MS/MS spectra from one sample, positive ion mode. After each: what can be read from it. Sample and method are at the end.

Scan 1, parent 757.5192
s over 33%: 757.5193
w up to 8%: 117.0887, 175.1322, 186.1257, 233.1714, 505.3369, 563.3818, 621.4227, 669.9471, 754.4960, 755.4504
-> Best ion formula, uncertain: C43H75NaO7P+. This ion alone may not settle the call. Observed at 9.3 min.

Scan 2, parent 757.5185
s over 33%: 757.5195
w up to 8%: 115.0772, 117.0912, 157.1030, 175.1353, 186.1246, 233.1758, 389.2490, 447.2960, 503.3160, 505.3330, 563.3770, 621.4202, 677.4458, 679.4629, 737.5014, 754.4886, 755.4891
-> Best ion formula, uncertain: C42H75N2NaO6P+. This ion alone may not settle the call. Observed at 9.4 min.

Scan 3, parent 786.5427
s over 33%: 786.5394 [precursor]
w up to 8%: 157.1044, 175.1337 [C9H19O3+], 337.1032, 447.3043, 563.3843, 737.4989
-> Probably PC O-36:6, C44H78NO7P, as [M+Na]+. This ion alone may not settle the call. Observed at 9.5 min.

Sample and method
Organism: Homo sapiens
Acquired on: maXis
Preparation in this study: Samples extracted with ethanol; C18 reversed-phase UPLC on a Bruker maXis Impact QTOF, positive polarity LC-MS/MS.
Clinical group: healthy late preterm infant
Method: C18 RP-UPLC maXis Impact positive mode
Material: skin swab
Accession: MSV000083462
